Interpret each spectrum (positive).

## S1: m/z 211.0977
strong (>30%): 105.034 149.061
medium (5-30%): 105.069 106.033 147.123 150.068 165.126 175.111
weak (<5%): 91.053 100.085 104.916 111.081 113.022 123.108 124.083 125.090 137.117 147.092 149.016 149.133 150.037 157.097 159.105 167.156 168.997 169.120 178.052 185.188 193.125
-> Likely 2-(2-Hydroxyethoxy)ethyl benzoate, O=C(OCCOCCO)c1ccccc1 (C11H14O4, [M+H]+). Likely class: Benzene and substituted derivatives. A better scan would help confirm this. Confidence 0.77. Observed at 3.8 min.
Assigned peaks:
149.061: C9H9O2+ (piece *CCOC(=O)c1ccccc1)
105.069: C8H9+
105.034: C7H5O+ benzoyl
91.053: C7H7+
Ranked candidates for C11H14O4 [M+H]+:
2-(2-Hydroxyethoxy)ethyl benzoate, O=C(OCCOCCO)c1ccccc1 (77%)
not listed (23%)

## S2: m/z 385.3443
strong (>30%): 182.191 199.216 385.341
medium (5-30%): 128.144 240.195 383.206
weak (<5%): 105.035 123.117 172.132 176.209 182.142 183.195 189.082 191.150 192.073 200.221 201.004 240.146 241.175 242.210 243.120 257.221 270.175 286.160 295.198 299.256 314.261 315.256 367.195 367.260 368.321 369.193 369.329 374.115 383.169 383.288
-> Tentative formulas, best first: C22H45N2O3+ 0.57. If right, neutral C22H44N2O3, [M+H]+. Under C22H45N2O3+: main product ions: 299.256 C18H35O3+, 257.221 C14H29N2O2+, 242.210 C14H28NO2+, 240.195 C14H26NO2+, 199.216 C12H27N2+, 182.191 C12H24N+, 172.132 C9H18NO2+, 128.144 C8H18N+, 123.117 C9H15+, 105.035 C7H5O+. Observed at 3.7 min.

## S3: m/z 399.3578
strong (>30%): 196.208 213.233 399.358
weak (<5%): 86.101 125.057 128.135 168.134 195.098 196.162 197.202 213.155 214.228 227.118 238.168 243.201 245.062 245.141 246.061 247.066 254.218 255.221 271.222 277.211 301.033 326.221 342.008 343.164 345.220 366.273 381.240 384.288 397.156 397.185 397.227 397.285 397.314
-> Tentative formulas, best first: C23H47N2O3+ 0.32. Observed at 3.7 min.

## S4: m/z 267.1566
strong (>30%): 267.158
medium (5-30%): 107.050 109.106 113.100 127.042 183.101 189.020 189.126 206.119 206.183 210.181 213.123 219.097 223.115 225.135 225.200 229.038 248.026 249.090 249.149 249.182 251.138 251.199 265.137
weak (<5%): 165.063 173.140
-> Ion formula probably C15H23O4+. A better scan would help confirm this. Observed at 3.6 min.

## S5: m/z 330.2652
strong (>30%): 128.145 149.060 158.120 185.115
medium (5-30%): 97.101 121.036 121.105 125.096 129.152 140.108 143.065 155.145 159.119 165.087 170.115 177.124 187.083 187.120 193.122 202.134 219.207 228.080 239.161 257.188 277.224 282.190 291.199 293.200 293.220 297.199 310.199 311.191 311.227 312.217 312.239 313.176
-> Low-mass fragments fit 128.145 C8H18N+, 97.101 C7H13+. Observed at 3.7 min.

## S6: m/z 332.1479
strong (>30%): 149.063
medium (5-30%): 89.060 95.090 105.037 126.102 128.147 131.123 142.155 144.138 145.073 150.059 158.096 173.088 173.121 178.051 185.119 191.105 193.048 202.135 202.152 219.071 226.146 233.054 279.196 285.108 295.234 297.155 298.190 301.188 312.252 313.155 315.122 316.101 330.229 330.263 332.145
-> Composition C18H22NO5+; not identified further. A better scan would help confirm this. Much of the strong signal is not assigned to this ion. Observed at 3.8 min.

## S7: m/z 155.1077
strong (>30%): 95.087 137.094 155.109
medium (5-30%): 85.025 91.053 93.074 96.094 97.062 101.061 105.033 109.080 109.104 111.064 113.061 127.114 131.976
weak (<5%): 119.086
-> C9H15O2+; most likely C9H14O2 as [M+H]+. No structure assigned. Likely class: Lactones. A better scan would help confirm this. Confidence 0.89. Observed at 3.8 min.
Assigned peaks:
155.109: C9H15O2+ (precursor)
127.114: C8H15O+
119.086: C9H11+
113.061: C6H9O2+
101.061: C5H9O2+
95.087: C7H11+
91.053: C7H7+
Ranked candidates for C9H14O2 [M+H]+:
5-pent-1-enyloxolan-2-one, CCCC=CC1CCC(=O)O1 (14%)
5-(3-methylbut-1-enyl)oxolan-2-one, CC(C)C=CC1CCC(=O)O1 (3%)
not listed (83%)

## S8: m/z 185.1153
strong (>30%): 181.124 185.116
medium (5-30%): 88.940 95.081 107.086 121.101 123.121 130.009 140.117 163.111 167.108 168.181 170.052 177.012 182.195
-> Ion formula probably C10H17O3+. A better scan would help confirm this. Observed at 3.7 min.

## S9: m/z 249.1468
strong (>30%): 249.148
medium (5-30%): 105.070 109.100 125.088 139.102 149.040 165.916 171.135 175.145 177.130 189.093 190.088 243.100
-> Ion formula probably C15H21O3+. A better scan would help confirm this. Observed at 3.6 min.

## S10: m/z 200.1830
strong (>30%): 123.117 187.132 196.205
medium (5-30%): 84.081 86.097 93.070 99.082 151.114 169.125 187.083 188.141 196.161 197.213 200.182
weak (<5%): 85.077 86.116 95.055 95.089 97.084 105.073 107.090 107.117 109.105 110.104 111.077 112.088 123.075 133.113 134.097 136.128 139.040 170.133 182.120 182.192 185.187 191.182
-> Unassigned. Observed at 3.7 min.

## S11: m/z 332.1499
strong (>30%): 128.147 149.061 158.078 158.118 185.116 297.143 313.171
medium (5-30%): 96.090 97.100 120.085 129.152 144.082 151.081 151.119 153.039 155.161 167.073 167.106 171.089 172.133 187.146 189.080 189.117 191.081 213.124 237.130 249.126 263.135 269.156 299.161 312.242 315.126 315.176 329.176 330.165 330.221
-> Ion formula probably C18H22NO5+. A better scan would help confirm this. Observed at 3.6 min.

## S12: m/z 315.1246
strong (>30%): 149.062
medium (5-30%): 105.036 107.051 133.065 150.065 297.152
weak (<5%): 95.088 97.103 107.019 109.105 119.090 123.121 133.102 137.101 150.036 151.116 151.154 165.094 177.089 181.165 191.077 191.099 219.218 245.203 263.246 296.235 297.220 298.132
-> Composition C18H19O5+; not identified further. A better scan would help confirm this. Much of the strong signal is not assigned to this ion. Observed at 3.7 min.

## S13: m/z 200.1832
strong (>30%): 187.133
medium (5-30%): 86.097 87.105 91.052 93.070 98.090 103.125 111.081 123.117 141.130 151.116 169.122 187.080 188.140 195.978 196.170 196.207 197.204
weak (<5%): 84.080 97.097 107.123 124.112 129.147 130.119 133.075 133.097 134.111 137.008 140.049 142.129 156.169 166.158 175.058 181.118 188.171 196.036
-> Unassigned. Observed at 3.8 min.

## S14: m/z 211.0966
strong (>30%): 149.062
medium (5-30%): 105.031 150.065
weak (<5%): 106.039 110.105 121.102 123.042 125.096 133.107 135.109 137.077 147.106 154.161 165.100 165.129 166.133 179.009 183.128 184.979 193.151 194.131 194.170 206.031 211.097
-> Likely 2-(2-Hydroxyethoxy)ethyl benzoate, O=C(OCCOCCO)c1ccccc1 (C11H14O4, [M+H]+). Likely class: Benzene and substituted derivatives. A better scan would help confirm this. Confidence 0.76. Observed at 3.8 min.
Assigned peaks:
211.097: C11H15O4+ (precursor)
149.062: C9H9O2+ (piece *CCOC(=O)c1ccccc1)
121.102: C9H13+
Ranked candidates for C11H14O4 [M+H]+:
2-(2-Hydroxyethoxy)ethyl benzoate, O=C(OCCOCCO)c1ccccc1 (76%)
not listed (24%)

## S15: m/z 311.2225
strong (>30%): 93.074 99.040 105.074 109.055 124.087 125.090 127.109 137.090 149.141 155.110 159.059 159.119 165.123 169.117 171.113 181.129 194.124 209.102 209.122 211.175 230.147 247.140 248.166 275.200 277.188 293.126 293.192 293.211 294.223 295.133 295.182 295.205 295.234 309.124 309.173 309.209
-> Ion formula probably C18H31O4+. A better scan would help confirm this. Much of the strong signal is not assigned to this ion. Observed at 3.8 min.

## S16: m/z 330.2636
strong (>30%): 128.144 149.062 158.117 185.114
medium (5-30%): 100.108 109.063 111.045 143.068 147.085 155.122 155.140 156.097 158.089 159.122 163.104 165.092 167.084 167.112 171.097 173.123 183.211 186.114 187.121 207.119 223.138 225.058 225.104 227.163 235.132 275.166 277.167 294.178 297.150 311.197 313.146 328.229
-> Tentative formulas, best first: C18H36NO4+ 0.76. If right, neutral C18H35NO4, [M+H]+. Under C18H36NO4+: fragments: 227.163 C13H23O3+, 186.114 C9H16NO3+, 183.211 C13H27+, 165.092 C10H13O2+, 158.117 C8H16NO2+, 149.062 C9H9O2+, 128.144 C8H18N+, 111.045 C6H7O2+. Observed at 3.7 min.

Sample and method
Sample origin: Homo sapiens
Acquired on: maXis
Study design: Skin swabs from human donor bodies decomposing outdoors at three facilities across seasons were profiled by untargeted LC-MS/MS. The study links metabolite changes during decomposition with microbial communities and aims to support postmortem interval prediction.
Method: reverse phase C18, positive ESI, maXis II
Material: skin swab
Treatment: decomposition of donor body outdoors
Clinical group: deceased
Extract: 80% methanol
Study: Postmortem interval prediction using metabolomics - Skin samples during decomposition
